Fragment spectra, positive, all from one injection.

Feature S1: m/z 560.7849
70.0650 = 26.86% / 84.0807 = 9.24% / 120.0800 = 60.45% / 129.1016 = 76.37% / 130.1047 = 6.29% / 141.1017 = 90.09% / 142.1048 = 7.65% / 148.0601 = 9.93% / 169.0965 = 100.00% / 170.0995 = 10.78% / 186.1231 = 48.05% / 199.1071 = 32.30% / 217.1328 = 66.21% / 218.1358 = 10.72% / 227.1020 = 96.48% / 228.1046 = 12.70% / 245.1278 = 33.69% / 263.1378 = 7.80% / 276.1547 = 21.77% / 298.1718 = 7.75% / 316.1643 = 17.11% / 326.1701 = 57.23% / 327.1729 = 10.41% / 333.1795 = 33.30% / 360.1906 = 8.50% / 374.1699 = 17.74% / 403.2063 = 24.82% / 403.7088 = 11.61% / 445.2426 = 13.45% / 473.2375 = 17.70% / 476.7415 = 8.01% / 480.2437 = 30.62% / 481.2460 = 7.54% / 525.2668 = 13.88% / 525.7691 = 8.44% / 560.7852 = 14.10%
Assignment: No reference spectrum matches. Formula: undetermined. Fragments with one fitting formula: 141.1017 C7H13N2O+, 84.0807 C5H10N+, 70.0650 C4H8N+. Possible markers: 70.0650 (proline immonium). Retention time: 3.9 min.

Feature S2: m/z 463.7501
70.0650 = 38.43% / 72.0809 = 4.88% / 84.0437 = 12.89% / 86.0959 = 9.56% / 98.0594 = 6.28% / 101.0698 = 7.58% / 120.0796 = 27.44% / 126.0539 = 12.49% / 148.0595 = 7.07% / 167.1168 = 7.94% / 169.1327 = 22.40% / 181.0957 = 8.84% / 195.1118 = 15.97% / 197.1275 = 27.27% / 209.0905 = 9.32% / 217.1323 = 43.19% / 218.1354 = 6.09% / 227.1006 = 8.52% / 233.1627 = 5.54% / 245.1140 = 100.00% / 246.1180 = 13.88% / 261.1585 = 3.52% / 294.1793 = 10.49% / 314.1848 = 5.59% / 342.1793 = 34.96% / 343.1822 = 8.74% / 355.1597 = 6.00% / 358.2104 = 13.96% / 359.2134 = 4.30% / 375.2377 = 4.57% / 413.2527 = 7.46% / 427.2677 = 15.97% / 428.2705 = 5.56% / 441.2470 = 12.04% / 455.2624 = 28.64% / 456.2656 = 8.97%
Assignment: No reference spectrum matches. Formula: undetermined. Fragments with one fitting formula: 86.0959 C5H12N+, 84.0437 C4H6NO+, 70.0650 C4H8N+. Possible markers: 70.0650 (proline immonium). Retention time: 4.0 min.

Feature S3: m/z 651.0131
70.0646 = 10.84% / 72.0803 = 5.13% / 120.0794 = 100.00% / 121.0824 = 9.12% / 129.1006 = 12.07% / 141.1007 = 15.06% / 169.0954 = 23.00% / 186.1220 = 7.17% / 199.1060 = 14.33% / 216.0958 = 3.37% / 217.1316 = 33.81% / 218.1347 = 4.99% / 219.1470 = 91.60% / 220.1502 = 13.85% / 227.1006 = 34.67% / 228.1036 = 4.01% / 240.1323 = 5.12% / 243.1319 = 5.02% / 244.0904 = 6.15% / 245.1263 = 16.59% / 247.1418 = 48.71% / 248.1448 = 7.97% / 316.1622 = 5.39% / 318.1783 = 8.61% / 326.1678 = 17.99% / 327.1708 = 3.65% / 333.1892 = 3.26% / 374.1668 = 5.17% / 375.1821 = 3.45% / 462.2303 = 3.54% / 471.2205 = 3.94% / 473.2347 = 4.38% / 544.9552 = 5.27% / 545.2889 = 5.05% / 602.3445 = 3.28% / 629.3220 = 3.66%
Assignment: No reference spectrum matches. Formula: undetermined. Fragments with one fitting formula: 72.0803 C4H10N+, 70.0646 C4H8N+. Retention time: 4.2 min.

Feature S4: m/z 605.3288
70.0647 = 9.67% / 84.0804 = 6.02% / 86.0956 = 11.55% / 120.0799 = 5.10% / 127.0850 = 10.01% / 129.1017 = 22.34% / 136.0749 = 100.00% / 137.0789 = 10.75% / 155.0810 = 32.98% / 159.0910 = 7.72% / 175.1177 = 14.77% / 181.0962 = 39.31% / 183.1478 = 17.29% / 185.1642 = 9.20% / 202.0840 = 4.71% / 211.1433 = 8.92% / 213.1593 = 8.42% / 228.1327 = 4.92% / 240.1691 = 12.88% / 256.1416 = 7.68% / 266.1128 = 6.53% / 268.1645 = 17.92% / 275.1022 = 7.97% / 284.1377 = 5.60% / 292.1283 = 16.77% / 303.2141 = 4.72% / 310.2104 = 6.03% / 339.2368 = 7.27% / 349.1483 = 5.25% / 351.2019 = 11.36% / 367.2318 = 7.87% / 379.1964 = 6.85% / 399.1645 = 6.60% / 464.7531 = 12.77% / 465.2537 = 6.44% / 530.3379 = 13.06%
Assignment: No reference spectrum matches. Formula: undetermined. Fragments with one fitting formula: 159.0910 C10H11N2+, 155.0810 C7H11N2O2+, 84.0804 C5H10N+, 70.0647 C4H8N+. Retention time: 4.0 min.

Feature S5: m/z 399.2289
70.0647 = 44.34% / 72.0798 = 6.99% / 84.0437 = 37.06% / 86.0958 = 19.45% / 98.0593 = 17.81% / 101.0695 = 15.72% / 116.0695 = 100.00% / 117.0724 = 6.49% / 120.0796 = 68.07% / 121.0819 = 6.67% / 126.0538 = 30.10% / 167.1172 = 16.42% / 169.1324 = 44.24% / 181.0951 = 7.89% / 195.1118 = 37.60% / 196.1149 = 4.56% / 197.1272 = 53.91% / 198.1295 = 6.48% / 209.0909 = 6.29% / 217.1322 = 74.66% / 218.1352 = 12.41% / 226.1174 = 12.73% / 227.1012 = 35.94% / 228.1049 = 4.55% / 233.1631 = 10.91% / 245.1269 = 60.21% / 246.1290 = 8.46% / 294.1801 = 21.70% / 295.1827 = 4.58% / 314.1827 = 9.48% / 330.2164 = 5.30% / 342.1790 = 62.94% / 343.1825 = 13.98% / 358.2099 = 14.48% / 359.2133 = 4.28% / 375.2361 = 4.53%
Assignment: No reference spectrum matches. Formula: undetermined. Fragments with one fitting formula: 86.0958 C5H12N+, 84.0437 C4H6NO+, 70.0647 C4H8N+. Possible markers: 86.0958 (leucine or isoleucine immonium), 84.0437 (glutamate or glutamine fragment), 70.0647 (proline immonium). Retention time: 4.1 min.

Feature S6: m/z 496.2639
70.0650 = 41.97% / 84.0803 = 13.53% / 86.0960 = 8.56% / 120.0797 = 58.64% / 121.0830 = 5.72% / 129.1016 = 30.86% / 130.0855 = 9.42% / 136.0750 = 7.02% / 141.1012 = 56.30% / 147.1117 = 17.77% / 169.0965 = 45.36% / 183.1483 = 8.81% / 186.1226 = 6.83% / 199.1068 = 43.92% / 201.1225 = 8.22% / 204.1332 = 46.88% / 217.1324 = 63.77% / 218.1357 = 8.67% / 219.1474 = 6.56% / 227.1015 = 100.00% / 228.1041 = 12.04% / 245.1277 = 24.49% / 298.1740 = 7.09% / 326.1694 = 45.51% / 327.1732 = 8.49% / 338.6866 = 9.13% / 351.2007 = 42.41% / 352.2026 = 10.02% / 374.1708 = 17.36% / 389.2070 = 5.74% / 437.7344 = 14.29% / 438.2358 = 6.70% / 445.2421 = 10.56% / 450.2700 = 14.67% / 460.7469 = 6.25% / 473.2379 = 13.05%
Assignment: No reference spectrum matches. Formula: undetermined. Fragments with one fitting formula: 86.0960 C5H12N+, 84.0803 C5H10N+, 70.0650 C4H8N+. Possible markers: 70.0650 (proline immonium). Retention time: 3.9 min.

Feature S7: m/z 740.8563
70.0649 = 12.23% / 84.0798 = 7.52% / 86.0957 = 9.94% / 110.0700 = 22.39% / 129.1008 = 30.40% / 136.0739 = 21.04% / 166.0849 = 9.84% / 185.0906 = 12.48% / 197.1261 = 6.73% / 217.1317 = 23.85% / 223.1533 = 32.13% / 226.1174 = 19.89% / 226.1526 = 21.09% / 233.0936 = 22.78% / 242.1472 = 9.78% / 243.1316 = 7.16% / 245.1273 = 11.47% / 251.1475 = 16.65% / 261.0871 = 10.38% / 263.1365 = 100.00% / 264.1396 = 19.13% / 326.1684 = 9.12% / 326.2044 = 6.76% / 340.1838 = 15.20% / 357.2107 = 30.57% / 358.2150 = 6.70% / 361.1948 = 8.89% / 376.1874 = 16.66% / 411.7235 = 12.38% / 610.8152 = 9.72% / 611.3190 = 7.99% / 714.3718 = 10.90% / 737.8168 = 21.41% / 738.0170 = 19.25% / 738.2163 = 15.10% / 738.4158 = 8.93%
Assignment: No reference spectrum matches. Formula: undetermined. Fragments with one fitting formula: 86.0957 C5H12N+, 70.0649 C4H8N+. Retention time: 4.2 min.

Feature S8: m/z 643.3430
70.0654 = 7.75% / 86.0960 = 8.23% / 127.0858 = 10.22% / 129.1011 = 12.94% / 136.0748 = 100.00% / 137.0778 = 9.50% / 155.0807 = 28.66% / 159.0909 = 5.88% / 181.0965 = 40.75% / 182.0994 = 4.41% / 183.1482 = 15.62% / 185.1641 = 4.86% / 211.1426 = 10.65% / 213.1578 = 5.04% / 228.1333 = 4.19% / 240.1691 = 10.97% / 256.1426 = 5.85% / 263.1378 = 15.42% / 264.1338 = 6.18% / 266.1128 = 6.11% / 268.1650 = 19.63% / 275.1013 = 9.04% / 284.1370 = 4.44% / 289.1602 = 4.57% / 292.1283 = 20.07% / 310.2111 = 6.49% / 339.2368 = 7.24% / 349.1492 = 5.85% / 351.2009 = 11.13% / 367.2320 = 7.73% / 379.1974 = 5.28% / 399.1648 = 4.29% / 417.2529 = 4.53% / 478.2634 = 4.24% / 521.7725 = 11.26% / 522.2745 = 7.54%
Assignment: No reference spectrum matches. Formula: undetermined. Fragments with one fitting formula: 159.0909 C10H11N2+, 86.0960 C5H12N+, 70.0654 C4H8N+. Retention time: 4.0 min.

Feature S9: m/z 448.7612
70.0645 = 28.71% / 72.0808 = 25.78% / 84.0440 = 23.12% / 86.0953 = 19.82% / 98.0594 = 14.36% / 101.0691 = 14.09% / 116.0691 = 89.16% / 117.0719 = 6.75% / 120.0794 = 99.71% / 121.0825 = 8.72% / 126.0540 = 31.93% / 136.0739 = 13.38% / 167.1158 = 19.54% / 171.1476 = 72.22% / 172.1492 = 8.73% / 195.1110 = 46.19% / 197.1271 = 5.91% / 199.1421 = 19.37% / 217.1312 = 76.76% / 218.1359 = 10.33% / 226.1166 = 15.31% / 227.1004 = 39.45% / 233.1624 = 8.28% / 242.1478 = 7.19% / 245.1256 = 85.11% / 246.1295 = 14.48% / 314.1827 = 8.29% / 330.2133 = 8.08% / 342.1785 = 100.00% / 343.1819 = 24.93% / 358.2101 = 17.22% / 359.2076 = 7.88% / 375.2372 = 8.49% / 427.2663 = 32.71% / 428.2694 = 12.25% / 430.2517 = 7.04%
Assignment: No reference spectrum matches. Formula: undetermined. Fragments with one fitting formula: 84.0440 C4H6NO+, 72.0808 C4H10N+, 70.0645 C4H8N+. Possible markers: 84.0440 (glutamate or glutamine fragment), 70.0645 (proline immonium). Retention time: 4.2 min.

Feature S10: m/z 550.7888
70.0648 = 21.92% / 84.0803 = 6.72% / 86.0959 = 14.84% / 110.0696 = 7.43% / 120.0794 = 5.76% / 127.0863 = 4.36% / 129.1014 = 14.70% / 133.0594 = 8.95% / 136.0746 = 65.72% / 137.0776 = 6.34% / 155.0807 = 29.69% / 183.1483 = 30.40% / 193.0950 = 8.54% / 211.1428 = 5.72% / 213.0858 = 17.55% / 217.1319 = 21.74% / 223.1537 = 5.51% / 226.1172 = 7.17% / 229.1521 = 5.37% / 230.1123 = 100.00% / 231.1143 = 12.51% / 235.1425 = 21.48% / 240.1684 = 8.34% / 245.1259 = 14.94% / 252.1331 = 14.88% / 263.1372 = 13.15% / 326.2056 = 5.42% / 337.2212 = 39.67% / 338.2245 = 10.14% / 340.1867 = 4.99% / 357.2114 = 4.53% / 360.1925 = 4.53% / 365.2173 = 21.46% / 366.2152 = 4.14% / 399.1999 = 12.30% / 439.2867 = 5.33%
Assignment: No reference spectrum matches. Formula: undetermined. Fragments with one fitting formula: 86.0959 C5H12N+, 84.0803 C5H10N+, 70.0648 C4H8N+. Possible markers: 70.0648 (proline immonium). Retention time: 4.1 min.

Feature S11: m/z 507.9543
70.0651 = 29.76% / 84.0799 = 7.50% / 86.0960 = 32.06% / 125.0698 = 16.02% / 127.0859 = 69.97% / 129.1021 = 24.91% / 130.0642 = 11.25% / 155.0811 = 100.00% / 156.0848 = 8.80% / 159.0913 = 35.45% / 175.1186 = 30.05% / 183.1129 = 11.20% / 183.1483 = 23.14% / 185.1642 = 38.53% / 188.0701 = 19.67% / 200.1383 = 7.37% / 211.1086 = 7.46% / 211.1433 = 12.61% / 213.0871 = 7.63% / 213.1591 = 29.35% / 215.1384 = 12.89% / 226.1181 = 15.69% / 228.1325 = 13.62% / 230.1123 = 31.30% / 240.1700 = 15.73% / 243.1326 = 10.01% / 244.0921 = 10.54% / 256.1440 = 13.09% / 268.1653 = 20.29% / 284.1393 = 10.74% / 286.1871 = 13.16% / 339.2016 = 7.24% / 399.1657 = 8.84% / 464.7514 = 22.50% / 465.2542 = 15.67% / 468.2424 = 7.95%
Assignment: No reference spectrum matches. Formula: undetermined. Fragments with one fitting formula: 159.0913 C10H11N2+, 155.0811 C7H11N2O2+, 86.0960 C5H12N+, 70.0651 C4H8N+. Possible markers: 159.0913 (tryptophan immonium), 86.0960 (leucine or isoleucine immonium), 70.0651 (proline immonium). Retention time: 3.9 min.

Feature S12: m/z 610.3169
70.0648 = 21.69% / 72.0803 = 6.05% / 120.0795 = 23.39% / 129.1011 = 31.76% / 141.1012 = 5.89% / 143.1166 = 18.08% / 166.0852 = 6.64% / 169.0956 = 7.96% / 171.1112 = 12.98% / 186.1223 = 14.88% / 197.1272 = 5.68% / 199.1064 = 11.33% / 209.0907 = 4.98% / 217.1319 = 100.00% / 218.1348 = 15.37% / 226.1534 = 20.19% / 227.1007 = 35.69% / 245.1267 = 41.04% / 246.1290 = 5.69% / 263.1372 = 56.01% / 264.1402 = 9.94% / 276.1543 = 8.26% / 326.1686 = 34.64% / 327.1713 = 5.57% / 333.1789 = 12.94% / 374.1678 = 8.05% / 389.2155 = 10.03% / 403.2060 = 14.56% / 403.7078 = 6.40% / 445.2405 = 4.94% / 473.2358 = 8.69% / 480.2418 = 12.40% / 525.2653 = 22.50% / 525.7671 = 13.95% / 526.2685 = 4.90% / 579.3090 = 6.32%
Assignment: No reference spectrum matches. Formula: undetermined. Fragments with one fitting formula: 72.0803 C4H10N+, 70.0648 C4H8N+. Possible markers: 70.0648 (proline immonium). Retention time: 4.0 min.

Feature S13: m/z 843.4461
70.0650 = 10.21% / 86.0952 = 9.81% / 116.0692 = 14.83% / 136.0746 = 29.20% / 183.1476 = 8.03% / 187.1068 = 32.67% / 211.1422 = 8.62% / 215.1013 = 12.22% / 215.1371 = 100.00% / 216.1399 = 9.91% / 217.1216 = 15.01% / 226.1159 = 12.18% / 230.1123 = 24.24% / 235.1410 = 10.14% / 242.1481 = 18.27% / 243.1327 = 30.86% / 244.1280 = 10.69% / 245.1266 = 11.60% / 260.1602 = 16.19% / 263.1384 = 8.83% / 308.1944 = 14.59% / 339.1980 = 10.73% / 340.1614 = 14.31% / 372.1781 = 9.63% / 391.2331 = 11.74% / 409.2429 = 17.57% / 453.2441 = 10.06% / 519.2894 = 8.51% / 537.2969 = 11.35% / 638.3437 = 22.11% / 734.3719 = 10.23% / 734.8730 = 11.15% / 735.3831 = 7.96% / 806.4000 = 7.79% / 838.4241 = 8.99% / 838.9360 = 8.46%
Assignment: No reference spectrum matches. Formula: undetermined. Fragments with one fitting formula: 70.0650 C4H8N+. Retention time: 4.2 min.

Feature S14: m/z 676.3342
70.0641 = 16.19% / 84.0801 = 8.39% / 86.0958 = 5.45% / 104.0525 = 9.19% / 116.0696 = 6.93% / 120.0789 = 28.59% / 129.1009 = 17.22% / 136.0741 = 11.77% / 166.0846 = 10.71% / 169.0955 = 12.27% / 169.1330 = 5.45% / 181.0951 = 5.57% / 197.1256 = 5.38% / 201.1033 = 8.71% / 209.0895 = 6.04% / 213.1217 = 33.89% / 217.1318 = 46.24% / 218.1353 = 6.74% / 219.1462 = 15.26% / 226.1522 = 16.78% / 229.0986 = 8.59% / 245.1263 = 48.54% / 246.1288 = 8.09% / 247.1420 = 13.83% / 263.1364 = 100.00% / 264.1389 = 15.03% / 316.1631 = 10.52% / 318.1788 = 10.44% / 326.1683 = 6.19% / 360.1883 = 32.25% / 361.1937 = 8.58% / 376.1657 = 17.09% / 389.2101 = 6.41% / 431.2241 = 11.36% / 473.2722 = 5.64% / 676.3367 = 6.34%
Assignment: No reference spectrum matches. Formula: undetermined. Fragments with one fitting formula: 169.1330 C9H17N2O+, 86.0958 C5H12N+, 84.0801 C5H10N+. Retention time: 4.2 min.

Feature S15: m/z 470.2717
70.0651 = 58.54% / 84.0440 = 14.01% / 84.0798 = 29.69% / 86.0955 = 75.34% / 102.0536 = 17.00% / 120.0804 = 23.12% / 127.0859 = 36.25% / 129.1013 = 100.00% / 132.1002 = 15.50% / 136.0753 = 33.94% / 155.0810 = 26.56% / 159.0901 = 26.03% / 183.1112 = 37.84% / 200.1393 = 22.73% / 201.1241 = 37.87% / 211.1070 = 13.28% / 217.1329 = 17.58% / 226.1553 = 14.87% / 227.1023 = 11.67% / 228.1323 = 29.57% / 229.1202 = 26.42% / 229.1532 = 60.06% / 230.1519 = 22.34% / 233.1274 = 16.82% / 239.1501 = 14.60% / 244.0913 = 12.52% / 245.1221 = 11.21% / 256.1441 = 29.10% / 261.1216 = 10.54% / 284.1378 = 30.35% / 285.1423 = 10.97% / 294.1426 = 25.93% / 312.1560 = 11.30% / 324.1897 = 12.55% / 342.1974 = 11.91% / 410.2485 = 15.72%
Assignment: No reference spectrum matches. Formula: undetermined. Mass differences fit C2H4O2 to 410.2485. Fragments with one fitting formula: 155.0810 C7H11N2O2+, 136.0753 C8H10NO+, 84.0440 C4H6NO+, 70.0651 C4H8N+. Possible markers: 136.0753 (tyrosine immonium), 70.0651 (proline immonium). Retention time: 4.0 min.

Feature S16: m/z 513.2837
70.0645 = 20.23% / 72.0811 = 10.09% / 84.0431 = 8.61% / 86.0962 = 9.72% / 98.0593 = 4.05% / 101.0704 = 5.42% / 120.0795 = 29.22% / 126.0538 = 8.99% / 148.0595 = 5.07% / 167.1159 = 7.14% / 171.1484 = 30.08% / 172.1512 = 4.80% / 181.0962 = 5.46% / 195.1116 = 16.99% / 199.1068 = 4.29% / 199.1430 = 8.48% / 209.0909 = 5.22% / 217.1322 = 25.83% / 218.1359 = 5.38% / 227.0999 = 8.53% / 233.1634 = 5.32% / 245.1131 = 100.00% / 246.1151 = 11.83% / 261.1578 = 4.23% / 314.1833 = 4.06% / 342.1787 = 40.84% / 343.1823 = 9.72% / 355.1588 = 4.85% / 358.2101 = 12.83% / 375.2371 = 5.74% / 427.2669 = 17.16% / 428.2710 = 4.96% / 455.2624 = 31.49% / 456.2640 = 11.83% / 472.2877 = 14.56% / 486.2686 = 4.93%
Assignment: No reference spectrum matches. Formula: undetermined. Fragments with one fitting formula: 101.0704 C4H9N2O+, 86.0962 C5H12N+, 72.0811 C4H10N+, 70.0645 C4H8N+. Possible markers: 70.0645 (proline immonium). Retention time: 4.1 min.

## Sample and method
Source given for the study: food metagenome
Instrument: maXis
Preparation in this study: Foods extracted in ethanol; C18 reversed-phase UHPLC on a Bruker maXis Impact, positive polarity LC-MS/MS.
Run details: method: C18 RP-UHPLC, positive mode, maXis Impact; extract: ethanol; dose: 10x dilution; material: food
Project: FOOD Project - Plate 1
